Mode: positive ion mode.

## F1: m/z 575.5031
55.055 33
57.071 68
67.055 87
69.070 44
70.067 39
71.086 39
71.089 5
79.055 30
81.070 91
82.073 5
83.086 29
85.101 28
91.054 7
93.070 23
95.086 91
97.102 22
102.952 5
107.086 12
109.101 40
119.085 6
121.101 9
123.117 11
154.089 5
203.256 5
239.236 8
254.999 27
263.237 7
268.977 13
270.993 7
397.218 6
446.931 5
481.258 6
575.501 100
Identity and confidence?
Small ions: 123.117 C9H15+, 121.101 C9H13+, 119.085 C9H11+, 109.101 C8H13+, 107.086 C8H11+, 97.102 C7H13+, 95.086 C7H11+, 93.070 C7H9+, 91.054 C7H7+, 85.101 C6H13+, 83.086 C6H11+, 81.070 C6H9+, 79.055 C6H7+, 71.086 C5H11+, 69.070 C5H9+, 67.055 C5H7+, 57.071 C4H9+, 55.055 C4H7+. Elutes at 0.2 min.

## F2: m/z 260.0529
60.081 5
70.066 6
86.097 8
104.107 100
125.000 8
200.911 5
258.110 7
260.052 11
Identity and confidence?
Small ions: 104.107 C5H14NO+, 70.066 C4H8N+. Tentative formulas, best first: C6H15NO8P+ (61% of fragment height). Elutes at 0.3 min.

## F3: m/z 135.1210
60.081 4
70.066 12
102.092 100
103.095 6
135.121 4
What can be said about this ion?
Composition C6H16NO2+; not identified further. What was isolated is the M+1 isotope of that ion. Confidence 0.92. Elutes at 0.3 min.

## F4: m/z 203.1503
56.050 5 C3H6N+
60.045 67 C2H6NO+
60.081 35 C3H10N+
68.050 4 C4H6N+
69.070 6 C5H9+
70.066 61 C4H8N+
71.050 9 C4H7O+
71.061 16 C3H7N2+
72.045 5 C3H6NO+
72.081 11 C4H10N+
74.061 5 C3H8NO+
81.034 10 C5H5O+
84.045 23 C4H6NO+
84.081 11 C5H10N+
85.029 54 C4H5O2+
86.097 16 C5H12N+
88.087 22 C3H10N3+
96.045 4 C5H6NO+
98.060 32 C5H8NO+
100.040 8 C4H6NO2+
102.055 15 C4H8NO2+
112.112 19 C7H14N+
114.055 5 C5H8NO2+
116.071 33 C5H10NO2+
126.055 15
128.107 6 C7H14NO+
129.139 13 C7H17N2+
138.055 15
140.107 7
144.065 16
145.049 7
156.102 9
158.117 100
158.129 19 C7H16N3O+
159.123 4
203.150 47 C8H19N4O2+ (precursor)
Identity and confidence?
Likely formula C8H18N4O2 ([M+H]+, ion C8H19N4O2+). Confidence 0.71. Elutes at 0.4 min.

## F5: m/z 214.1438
60.081 11 C3H10N+
70.066 25 C4H8N+
72.081 7 C4H10N+
84.081 7 C5H10N+
85.029 100 C4H5O2+
86.097 4 C5H12N+
99.044 14 C5H7O2+
112.076 5 C6H10NO+
159.065 12
170.117 6 C9H16NO2+
198.112 4 C10H16NO3+
200.128 8 C10H18NO3+
Annotation?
Tentatively the lipid CAR 4:0 (C11H21NO4, [M+H-H2O]+). Confidence 0.56. Elutes at 0.5 min.

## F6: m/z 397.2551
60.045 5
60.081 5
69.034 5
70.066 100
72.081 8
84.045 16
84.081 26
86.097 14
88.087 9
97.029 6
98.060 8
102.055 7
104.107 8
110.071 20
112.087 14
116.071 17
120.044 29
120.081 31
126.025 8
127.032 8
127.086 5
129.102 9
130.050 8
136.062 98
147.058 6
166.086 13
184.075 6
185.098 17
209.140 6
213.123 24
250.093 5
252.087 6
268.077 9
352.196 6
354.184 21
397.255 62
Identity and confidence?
Small ions: 130.050 C5H8NO3+, 120.081 C8H10N+, 116.071 C5H10NO2+, 110.071 C5H8N3+, 104.107 C5H14NO+, 102.055 C4H8NO2+, 88.087 C3H10N3+, 86.097 C5H12N+, 84.081 C5H10N+, 84.045 C4H6NO+, 72.081 C4H10N+, 70.066 C4H8N+, 69.034 C4H5O+, 60.081 C3H10N+, 60.045 C2H6NO+. Tentative formulas, best first: C18H33N6O4+ (87% of fragment height). Elutes at 0.6 min.

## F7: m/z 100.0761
53.039 1 C4H5+
55.019 1 C3H3O+
55.055 2 C4H7+
56.050 2 C3H6N+
56.965 2
57.034 2 C3H5O+
58.029 4 C2H4NO+
60.045 2 C2H6NO+
69.034 4 C4H5O+
70.066 1 C4H8N+
71.050 2 C4H7O+
72.045 1 C3H6NO+
72.081 1 C4H10N+
79.018 2
82.066 2 C5H8N+
83.013 1
83.050 1 C5H7O+
84.045 1 C4H6NO+
85.029 11
87.004 2
88.005 1
88.023 1
98.060 1
100.076 100 C5H10NO+ (precursor)
What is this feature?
Composition C5H10NO+; not identified further. Confidence 0.92. Elutes at 0.8 min.

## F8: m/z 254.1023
55.055 45 C4H7+
57.071 46 C4H9+
60.045 28 C2H6NO+
61.040 27
67.055 38 C5H7+
69.070 61 C5H9+
70.066 90 C4H8N+
72.081 30 C4H10N+
81.034 61 C5H5O+
81.070 55 C6H9+
83.086 40 C6H11+
84.081 93 C5H10N+
86.097 39 C5H12N+
91.054 33 C7H7+
93.070 28 C7H9+
95.086 48 C7H11+
109.101 34 C8H13+
110.072 26
120.081 66 C8H10N+
127.039 42 C6H7O3+
129.102 27
136.062 100
136.076 74 C8H10NO+
137.046 52 C4H9O5+
148.112 53 C10H14N+
154.941 28
162.077 96 C6H12NO4+
163.082 25
166.086 29 C9H12NO2+
172.952 54
182.096 29
192.051 31
195.113 28
236.091 28
252.072 89
254.102 46 C12H16NO5+ (precursor)
What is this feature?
Ion formula probably C12H16NO5+. A better scan would help confirm this. Confidence 0.76. Elutes at 0.8 min.

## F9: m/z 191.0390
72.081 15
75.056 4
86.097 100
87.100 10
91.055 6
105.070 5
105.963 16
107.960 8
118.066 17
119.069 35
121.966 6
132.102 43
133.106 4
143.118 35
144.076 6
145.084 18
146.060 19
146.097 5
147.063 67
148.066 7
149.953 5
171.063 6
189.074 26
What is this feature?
Small ions: 118.066 C8H8N+. Elutes at 0.9 min.

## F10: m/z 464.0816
70.066 70 C4H8N+
72.081 19 C4H10N+
81.034 4 C5H5O+
84.045 15 C4H6NO+
84.081 30 C5H10N+
86.097 18 C5H12N+
97.029 14 C5H5O2+
98.060 10 C5H8NO+
112.051 12 C4H6N3O+
116.070 6 C5H10NO2+
120.081 7 C8H10N+
127.087 11 C6H11N2O+
129.102 15 C6H13N2O+
136.062 61
155.081 8
162.077 30
188.056 8
188.071 6
192.051 18
206.066 5
213.122 7
242.100 25
243.103 20 C11H18NO3P+•
252.072 100
253.075 10
276.073 13
310.174 9
462.152 6
464.081 9 C14H19N5O11P+ (precursor)
Annotation?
[M+H]+ of C14H18N5O11P, probably N(6)-(1,2-dicarboxyethyl)-AMP, O=C(O)CC(Nc1ncnc2c1ncn2C1OC(COP(=O)(O)O)C(O)C1O)C(=O)O. Confidence 0.79. Elutes at 0.9 min.
Structure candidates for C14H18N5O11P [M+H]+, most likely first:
N(6)-(1,2-dicarboxyethyl)-AMP, O=C(O)CC(Nc1ncnc2c1ncn2C1OC(COP(=O)(O)O)C(O)C1O)C(=O)O: 0.79
other: 0.21

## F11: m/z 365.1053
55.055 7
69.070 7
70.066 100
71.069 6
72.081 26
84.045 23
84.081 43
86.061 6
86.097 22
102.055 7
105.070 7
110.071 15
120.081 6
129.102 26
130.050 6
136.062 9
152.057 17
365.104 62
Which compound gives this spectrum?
Small ions: 130.050 C5H8NO3+, 120.081 C8H10N+, 110.071 C5H8N3+, 105.070 C8H9+, 102.055 C4H8NO2+, 86.097 C5H12N+, 86.061 C4H8NO+, 84.081 C5H10N+, 84.045 C4H6NO+, 72.081 C4H10N+, 70.066 C4H8N+, 69.070 C5H9+, 55.055 C4H7+. Elutes at 1.5 min.

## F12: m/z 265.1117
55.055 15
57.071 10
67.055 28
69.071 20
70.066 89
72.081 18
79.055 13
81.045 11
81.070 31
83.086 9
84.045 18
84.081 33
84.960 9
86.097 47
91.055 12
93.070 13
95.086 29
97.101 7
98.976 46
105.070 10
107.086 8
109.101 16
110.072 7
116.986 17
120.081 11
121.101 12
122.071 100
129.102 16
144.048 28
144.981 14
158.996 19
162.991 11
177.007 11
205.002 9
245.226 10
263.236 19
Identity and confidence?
Small ions: 122.071 C6H8N3+, 121.101 C9H13+, 120.081 C8H10N+, 109.101 C8H13+, 107.086 C8H11+, 105.070 C8H9+, 97.101 C7H13+, 95.086 C7H11+, 93.070 C7H9+, 91.055 C7H7+, 86.097 C5H12N+, 84.081 C5H10N+, 84.045 C4H6NO+, 83.086 C6H11+, 81.070 C6H9+, 81.045 C4H5N2+, 79.055 C6H7+, 72.081 C4H10N+, 70.066 C4H8N+, 69.071 C5H9+, 67.055 C5H7+, 57.071 C4H9+, 55.055 C4H7+. Tentative formulas, best first: C12H17N4OS+ (82% of fragment height). Elutes at 2.0 min.

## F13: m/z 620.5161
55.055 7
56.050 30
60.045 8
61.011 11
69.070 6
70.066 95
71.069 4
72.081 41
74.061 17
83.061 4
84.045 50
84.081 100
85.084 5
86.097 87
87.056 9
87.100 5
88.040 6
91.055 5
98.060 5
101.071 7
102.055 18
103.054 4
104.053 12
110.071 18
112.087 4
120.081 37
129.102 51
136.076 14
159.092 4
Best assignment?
Small ions: 120.081 C8H10N+, 110.071 C5H8N3+, 102.055 C4H8NO2+, 101.071 C4H9N2O+, 98.060 C5H8NO+, 91.055 C7H7+, 88.040 C3H6NO2+, 87.056 C3H7N2O+, 86.097 C5H12N+, 84.081 C5H10N+, 84.045 C4H6NO+, 74.061 C3H8NO+, 72.081 C4H10N+, 70.066 C4H8N+, 69.070 C5H9+, 60.045 C2H6NO+, 56.050 C3H6N+, 55.055 C4H7+. Elutes at 2.4 min.

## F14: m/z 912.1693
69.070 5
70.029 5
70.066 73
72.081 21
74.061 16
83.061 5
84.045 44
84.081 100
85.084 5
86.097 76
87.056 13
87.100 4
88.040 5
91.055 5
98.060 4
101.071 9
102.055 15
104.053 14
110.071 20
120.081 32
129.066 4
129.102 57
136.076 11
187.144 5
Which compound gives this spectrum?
Small ions: 120.081 C8H10N+, 110.071 C5H8N3+, 102.055 C4H8NO2+, 101.071 C4H9N2O+, 91.055 C7H7+, 87.056 C3H7N2O+, 86.097 C5H12N+, 84.081 C5H10N+, 84.045 C4H6NO+, 74.061 C3H8NO+, 72.081 C4H10N+, 70.066 C4H8N+, 69.070 C5H9+. Elutes at 2.4 min.

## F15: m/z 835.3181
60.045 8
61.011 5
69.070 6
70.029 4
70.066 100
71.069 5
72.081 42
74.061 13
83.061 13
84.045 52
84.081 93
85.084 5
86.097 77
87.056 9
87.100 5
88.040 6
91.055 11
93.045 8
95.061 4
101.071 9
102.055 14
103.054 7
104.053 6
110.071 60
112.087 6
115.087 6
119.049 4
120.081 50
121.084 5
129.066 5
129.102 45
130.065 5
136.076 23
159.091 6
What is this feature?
Small ions: 159.091 C10H11N2+, 120.081 C8H10N+, 115.087 C5H11N2O+, 112.087 C5H10N3+, 110.071 C5H8N3+, 103.054 C8H7+, 102.055 C4H8NO2+, 101.071 C4H9N2O+, 93.045 C5H5N2+, 91.055 C7H7+, 88.040 C3H6NO2+, 87.056 C3H7N2O+, 86.097 C5H12N+, 84.081 C5H10N+, 84.045 C4H6NO+, 83.061 C4H7N2+, 74.061 C3H8NO+, 72.081 C4H10N+, 70.066 C4H8N+, 69.070 C5H9+, 60.045 C2H6NO+. Elutes at 2.4 min.

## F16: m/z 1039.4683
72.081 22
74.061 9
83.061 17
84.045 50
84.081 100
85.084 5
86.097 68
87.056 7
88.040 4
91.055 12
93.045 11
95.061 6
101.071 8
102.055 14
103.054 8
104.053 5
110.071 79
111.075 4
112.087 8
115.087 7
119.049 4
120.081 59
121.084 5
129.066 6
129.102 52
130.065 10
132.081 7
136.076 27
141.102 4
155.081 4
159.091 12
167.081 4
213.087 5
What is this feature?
Small ions: 159.091 C10H11N2+, 132.081 C9H10N+, 130.065 C9H8N+, 129.066 C5H9N2O2+, 120.081 C8H10N+, 115.087 C5H11N2O+, 112.087 C5H10N3+, 110.071 C5H8N3+, 103.054 C8H7+, 102.055 C4H8NO2+, 101.071 C4H9N2O+, 95.061 C5H7N2+, 93.045 C5H5N2+, 91.055 C7H7+, 87.056 C3H7N2O+, 86.097 C5H12N+, 84.081 C5H10N+, 84.045 C4H6NO+, 83.061 C4H7N2+, 74.061 C3H8NO+, 72.081 C4H10N+. Elutes at 2.4 min.

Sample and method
Organism or sample type: Mus musculus
Instrument: Q Exactive Plus
Study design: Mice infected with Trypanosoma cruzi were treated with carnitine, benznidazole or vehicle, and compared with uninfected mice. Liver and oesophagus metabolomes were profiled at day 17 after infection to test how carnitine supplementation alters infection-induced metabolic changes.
Sample metadata: health: acute Chagas disease; strain: C3H/HeJ; time: 17 days after infection; treatment: infected, carnitine; material: liver; method: C8 column, positive mode, Q Exactive Plus
Title: carnitine treatment, acute stage Chagas disease, liver and oesophagus, positive mode
Keywords: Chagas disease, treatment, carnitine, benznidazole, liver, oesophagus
